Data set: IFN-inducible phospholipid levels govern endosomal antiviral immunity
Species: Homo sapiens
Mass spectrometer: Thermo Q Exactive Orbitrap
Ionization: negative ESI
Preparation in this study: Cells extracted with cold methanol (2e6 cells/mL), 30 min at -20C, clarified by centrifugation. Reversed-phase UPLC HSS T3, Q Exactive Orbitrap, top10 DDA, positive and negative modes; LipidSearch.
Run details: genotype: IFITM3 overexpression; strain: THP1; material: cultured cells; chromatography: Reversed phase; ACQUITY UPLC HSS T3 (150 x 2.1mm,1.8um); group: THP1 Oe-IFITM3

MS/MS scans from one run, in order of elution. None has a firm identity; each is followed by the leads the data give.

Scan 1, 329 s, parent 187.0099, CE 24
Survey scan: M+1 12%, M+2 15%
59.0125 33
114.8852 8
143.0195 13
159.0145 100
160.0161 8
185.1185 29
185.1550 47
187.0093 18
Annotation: Losses from the precursor: CO to 159.0145, CO2 to 143.0195. No confident formula. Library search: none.

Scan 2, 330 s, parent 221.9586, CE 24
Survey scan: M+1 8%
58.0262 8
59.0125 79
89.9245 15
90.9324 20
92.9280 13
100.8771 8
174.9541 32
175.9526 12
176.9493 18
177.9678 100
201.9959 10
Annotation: Reads as inorganic or metal-containing ion. Estimated probability 0.80.

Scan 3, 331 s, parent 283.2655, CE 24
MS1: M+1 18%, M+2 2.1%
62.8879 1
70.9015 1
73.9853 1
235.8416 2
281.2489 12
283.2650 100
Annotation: Ion C18H35O2-, likely [M-H]- of C18H36O2; structure open.

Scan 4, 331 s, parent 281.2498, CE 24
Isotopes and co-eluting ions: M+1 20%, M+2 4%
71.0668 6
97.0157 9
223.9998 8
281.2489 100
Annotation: Ion formula probably C18H33O2-.

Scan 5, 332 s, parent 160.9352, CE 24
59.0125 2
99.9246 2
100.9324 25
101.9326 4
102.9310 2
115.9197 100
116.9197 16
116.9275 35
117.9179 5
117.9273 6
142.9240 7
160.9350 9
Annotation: Reads as inorganic or metal-containing ion. Estimated probability 0.80.

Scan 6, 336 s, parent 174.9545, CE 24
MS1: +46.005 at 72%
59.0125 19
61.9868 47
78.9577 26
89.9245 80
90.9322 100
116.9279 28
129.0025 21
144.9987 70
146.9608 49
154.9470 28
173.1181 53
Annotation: Reads as inorganic or metal-containing ion. Estimated probability 0.80.

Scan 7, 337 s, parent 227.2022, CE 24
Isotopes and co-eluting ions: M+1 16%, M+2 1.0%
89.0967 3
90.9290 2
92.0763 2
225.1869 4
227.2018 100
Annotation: The ion is C14H27O2-. A better scan would help confirm this.

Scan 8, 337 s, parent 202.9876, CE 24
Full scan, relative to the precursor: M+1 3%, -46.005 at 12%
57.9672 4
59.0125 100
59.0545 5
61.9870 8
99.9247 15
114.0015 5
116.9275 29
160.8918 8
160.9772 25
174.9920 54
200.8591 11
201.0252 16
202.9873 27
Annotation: Losses from the precursor: CO to 174.9920, C2H2O to 160.9772. No confident formula. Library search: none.

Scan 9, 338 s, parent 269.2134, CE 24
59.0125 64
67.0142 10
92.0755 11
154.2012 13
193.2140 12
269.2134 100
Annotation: Ion formula probably C16H29O3-. The spectrum may be mixed.

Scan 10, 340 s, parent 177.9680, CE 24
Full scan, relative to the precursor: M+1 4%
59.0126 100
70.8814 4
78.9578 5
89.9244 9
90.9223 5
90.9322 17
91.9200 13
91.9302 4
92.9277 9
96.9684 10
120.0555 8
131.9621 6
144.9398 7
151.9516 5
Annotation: Reads as inorganic or metal-containing ion. Estimated probability 0.80.

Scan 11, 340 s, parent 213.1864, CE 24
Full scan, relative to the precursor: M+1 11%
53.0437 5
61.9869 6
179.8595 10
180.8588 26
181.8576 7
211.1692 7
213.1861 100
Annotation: Ion formula probably C13H25O2-. A better scan would help confirm this.

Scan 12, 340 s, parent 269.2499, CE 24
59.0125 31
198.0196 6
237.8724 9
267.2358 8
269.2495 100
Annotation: The ion is C17H33O2-. A better scan would help confirm this. The spectrum may be mixed.

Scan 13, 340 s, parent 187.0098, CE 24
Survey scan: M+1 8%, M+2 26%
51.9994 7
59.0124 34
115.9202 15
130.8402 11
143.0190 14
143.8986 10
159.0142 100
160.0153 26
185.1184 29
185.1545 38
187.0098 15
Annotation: Losses from the precursor: CO to 159.0142, CO2 to 143.0190. No confident formula. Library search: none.

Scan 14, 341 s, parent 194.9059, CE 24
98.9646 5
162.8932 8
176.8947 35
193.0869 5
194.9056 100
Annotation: Reads as inorganic or metal-containing ion. Estimated probability 0.65.

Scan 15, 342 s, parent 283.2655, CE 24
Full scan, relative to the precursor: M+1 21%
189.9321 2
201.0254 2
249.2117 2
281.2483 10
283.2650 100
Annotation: Ion C18H35O2-, likely [M-H]- of C18H36O2; structure open.

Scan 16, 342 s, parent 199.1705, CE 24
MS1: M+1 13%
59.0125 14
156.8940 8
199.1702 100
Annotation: Ion formula probably C12H23O2-. A better scan would help confirm this.

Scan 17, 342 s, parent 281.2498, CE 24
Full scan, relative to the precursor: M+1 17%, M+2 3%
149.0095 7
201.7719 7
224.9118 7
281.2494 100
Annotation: Ion formula probably C18H33O2-.

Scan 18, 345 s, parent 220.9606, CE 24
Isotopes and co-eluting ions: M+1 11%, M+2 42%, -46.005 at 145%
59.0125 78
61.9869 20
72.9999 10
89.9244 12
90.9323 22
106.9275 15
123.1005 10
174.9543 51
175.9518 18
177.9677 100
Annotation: Reads as inorganic or metal-containing ion. Estimated probability 0.80.

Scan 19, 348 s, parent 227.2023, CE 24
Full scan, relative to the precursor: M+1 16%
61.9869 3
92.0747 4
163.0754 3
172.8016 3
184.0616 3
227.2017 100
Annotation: The ion is C14H27O2-. A better scan would help confirm this.

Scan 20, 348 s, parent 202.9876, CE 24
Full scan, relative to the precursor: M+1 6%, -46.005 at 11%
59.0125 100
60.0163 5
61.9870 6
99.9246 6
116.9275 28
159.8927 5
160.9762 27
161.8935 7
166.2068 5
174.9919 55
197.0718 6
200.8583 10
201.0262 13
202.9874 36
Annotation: Losses from the precursor: CO to 174.9919, C2H2O to 160.9762. No confident formula. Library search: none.

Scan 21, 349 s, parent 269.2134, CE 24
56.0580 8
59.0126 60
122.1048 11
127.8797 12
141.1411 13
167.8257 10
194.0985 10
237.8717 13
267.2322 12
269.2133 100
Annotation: Ion formula probably C16H29O3-. A better scan would help confirm this. The spectrum may be mixed.

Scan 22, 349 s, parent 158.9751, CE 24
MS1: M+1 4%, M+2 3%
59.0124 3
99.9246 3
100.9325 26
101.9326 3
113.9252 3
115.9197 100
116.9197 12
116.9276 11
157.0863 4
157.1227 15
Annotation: Reads as inorganic or metal-containing ion. Estimated probability 0.80.

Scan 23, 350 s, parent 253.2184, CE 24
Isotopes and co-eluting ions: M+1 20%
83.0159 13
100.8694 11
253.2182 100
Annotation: Ion formula probably C16H29O2-. A better scan would help confirm this.

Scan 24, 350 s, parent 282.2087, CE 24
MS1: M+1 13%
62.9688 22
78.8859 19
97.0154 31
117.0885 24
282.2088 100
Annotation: Ion formula probably C16H28NO3-. A better scan would help confirm this.

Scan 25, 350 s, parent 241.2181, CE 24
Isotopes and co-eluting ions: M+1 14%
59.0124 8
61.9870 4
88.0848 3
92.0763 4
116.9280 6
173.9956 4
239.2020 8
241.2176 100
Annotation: Ion formula probably C15H29O2-. A better scan would help confirm this.

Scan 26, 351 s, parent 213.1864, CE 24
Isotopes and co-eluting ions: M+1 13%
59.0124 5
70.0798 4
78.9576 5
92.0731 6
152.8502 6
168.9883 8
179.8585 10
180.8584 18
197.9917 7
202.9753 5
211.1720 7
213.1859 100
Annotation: Ion formula probably C13H25O2-. A better scan would help confirm this.

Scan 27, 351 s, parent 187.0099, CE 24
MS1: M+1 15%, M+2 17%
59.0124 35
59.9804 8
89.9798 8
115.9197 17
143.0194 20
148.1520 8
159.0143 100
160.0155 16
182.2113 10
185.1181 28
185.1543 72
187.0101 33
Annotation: Losses from the precursor: CO to 159.0143, CO2 to 143.0194. No confident formula. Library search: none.

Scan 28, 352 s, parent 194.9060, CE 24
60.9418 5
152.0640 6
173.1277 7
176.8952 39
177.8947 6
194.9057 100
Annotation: Reads as inorganic or metal-containing ion. Estimated probability 0.65.

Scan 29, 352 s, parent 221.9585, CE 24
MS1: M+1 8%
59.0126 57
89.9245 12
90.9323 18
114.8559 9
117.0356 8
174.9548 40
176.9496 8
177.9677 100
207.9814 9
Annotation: Reads as inorganic or metal-containing ion. Estimated probability 0.80.
